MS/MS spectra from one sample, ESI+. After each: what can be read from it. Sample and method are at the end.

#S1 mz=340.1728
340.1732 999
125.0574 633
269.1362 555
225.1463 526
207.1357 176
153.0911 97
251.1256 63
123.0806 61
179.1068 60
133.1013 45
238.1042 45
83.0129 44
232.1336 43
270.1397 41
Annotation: Small ions: 153.0911 C9H13O2+, 133.1013 C10H13+, 123.0806 C8H11O+, 83.0129 C4H3O2+. RT = 181 s

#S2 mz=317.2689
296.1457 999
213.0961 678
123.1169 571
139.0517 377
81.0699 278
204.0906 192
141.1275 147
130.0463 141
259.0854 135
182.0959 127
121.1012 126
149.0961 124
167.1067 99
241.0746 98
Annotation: Ion formula C18H37O4+; adduct and structure open. Some main peaks are unassigned, so the spectrum may be mixed. RT = 185 s

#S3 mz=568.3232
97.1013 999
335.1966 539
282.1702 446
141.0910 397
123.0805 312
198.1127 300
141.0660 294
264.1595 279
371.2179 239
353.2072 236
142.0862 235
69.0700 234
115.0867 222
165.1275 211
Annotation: Candidate ion formulas, none certain: C28H46N3O9+, score 0.76. If C28H46N3O9+: assigned ions: 371.2179 C18H31N2O6+, 353.2072 C18H29N2O5+, 335.1966 C18H27N2O4+, 282.1702 C15H24NO4+, 264.1595 C15H22NO3+, 198.1127 C10H16NO3+, 165.1275 C11H17O+, 142.0862 C7H12NO2+, 141.0910 C8H13O2+, 141.0660 C6H9N2O2+, 123.0805 C8H11O+, 115.0867 C5H11N2O+, 97.1013 C7H13+, 69.0700 C5H9+. RT = 191 s

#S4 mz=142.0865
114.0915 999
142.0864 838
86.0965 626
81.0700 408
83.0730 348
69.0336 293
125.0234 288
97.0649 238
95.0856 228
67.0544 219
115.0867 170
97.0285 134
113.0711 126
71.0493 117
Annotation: Ion C7H12NO2+, likely [M+H]+ of C7H11NO2; structure open. Estimated probability 0.78. RT = 191 s.
Peaks:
67.0544: C5H7+ (loss of C2H5NO2)
69.0336: C4H5O+ (loss of C3H7NO)
71.0493: C4H7O+ (loss of C3H5NO)
81.0700: C6H9+ (loss of CH3NO2)
86.0965: C5H12N+ (loss of C2O2)
97.0285: C5H5O2+ (loss of C2H7N)
97.0649: C6H9O+ (loss of CH3NO)
114.0915: C6H12NO+ (loss of CO)
142.0864: C7H12NO2+ precursor

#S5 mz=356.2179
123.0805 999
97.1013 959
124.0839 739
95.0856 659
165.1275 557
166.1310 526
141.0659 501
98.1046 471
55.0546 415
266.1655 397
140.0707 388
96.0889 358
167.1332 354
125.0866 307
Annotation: Small ions: 165.1275 C11H17O+, 141.0659 C6H9N2O2+, 140.0707 C7H10NO2+, 123.0805 C8H11O+, 97.1013 C7H13+, 95.0856 C7H11+, 55.0546 C4H7+. RT = 192 s

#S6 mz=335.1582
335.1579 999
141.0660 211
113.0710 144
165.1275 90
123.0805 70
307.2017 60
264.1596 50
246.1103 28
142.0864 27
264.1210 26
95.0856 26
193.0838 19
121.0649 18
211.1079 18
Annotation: Tentative composition C15H24N2NaO5+. This ion alone may not settle the call. Estimated probability 0.82. RT = 202 s.
Peaks:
95.0856: C7H11+
113.0710: C5H9N2O+
121.0649: C8H9O+
123.0805: C8H11O+
141.0660: C6H9N2O2+ (loss of C9H15NaO3)
142.0864: C7H12NO2+ (loss of C8H12NNaO3)
165.1275: C11H17O+ (loss of C4H7N2NaO4)
193.0838: C9H14NaO3+ (loss of C6H10N2O2)
211.1079: C10H15N2O3+ (loss of C5H9NaO2)
246.1103: C12H17NNaO3+ (loss of C3H7NO2)
264.1210: C12H19NNaO4+ (loss of C3H5NO)
264.1596: C15H22NO3+ (loss of H2NNaO2)
335.1579: C15H24N2NaO5+ precursor

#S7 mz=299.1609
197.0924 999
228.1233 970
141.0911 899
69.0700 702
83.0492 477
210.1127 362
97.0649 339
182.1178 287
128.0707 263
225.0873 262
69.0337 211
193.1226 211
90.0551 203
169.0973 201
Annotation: Candidate ion formulas, none certain: C14H23N2O5+, score 0.26. Small ions: 169.0973 C8H13N2O2+, 141.0911 C8H13O2+, 128.0707 C6H10NO2+, 97.0649 C6H9O+, 90.0551 C3H8NO2+, 83.0492 C5H7O+, 69.0700 C5H9+, 69.0337 C4H5O+. RT = 212 s

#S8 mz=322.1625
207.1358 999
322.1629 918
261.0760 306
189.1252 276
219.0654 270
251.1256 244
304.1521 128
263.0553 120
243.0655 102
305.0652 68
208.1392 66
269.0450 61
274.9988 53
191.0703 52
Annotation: Tentative composition C15H25NNaO5+. A better scan would help confirm this. Estimated probability 0.79. RT = 217 s.
Peaks:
189.1252: C11H18NaO+ (loss of C4H7NO4)
207.1358: C11H20NaO2+ (loss of C4H5NO3)
251.1256: C12H20NaO4+ (loss of C3H5NO)
304.1521: C15H23NNaO4+ (loss of H2O)
322.1629: C15H25NNaO5+ precursor

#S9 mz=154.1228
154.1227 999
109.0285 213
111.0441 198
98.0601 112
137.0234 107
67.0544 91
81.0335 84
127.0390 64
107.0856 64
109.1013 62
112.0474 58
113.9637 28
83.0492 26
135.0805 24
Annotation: Ion formula C9H16NO+; adduct and structure open. RT = 221 s

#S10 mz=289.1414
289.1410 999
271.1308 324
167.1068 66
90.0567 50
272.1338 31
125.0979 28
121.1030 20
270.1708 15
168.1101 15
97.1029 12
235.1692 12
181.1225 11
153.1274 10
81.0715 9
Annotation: Mass differences fit H2O to 271.1308. Small ions: 167.1068 C10H15O2+. RT = 226 s

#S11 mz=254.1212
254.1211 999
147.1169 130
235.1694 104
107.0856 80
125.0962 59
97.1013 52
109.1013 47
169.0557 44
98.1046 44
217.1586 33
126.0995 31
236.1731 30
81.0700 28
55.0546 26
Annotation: Small ions: 147.1169 C11H15+, 125.0962 C8H13O+, 109.1013 C8H13+, 107.0856 C8H11+, 97.1013 C7H13+, 81.0700 C6H9+, 55.0546 C4H7+. RT = 233 s

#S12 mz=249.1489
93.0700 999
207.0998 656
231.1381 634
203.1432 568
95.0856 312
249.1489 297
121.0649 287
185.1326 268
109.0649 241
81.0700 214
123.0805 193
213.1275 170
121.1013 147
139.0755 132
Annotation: Ion C15H21O3+, likely [M+H]+ of C15H20O3; structure open. Class: Prenol lipids. Estimated probability 0.83. RT = 236 s.
Peaks:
81.0700: C6H9+ (loss of C9H12O3)
93.0700: C7H9+ (loss of C8H12O3)
95.0856: C7H11+ (loss of C8H10O3)
109.0649: C7H9O+ (loss of C8H12O2)
121.0649: C8H9O+ (loss of C7H12O2)
123.0805: C8H11O+ (loss of C7H10O2)
139.0755: C8H11O2+ (loss of C7H10O)
185.1326: C14H17+ (loss of CH2O2 + H2O)
203.1432: C14H19O+ (loss of CH2O2)
213.1275: C15H17O+ (loss of 2 H2O)
231.1381: C15H19O2+ (loss of H2O)
249.1489: C15H21O3+ precursor

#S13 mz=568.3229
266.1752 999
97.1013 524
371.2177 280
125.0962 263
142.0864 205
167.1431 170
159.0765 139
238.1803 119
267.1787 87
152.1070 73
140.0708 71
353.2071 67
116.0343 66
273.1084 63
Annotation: Candidate ion formulas, none certain: C28H46N3O9+, score 0.75. If C28H46N3O9+: fragment formulas: 371.2177 C18H31N2O6+, 353.2071 C18H29N2O5+, 273.1084 C11H17N2O6+, 266.1752 C15H24NO3+, 238.1803 C14H24NO2+, 167.1431 C11H19O+, 159.0765 C6H11N2O3+, 152.1070 C9H14NO+, 142.0864 C7H12NO2+, 140.0708 C7H10NO2+, 125.0962 C8H13O+, 116.0343 C4H6NO3+, 97.1013 C7H13+. RT = 242 s

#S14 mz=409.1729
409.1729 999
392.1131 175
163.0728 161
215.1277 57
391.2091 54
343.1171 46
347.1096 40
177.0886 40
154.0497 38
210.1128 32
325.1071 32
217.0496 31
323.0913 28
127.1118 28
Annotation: Small ions: 154.0497 C7H8NO3+, 127.1118 C8H15O+. RT = 244 s

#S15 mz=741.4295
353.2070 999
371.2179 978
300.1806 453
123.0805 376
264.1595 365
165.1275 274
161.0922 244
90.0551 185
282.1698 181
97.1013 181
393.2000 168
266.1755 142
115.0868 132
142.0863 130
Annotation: Possibly a dimer of the ion at 371.2179. Candidate ion formulas, none certain: C36H61N4O12+, score 0.13. Small ions: 165.1275 C11H17O+, 161.0922 C6H13N2O3+, 142.0863 C7H12NO2+, 123.0805 C8H11O+, 115.0868 C5H11N2O+, 97.1013 C7H13+, 90.0551 C3H8NO2+. RT = 244 s

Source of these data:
Sample origin: Alternaria
Acquired on: Q Exactive
Method: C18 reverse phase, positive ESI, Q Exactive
Extract: ethyl acetate
Material: fungal culture extract
Time: 3 weeks
Data set: Chemical and Genetic Fungal Diversity
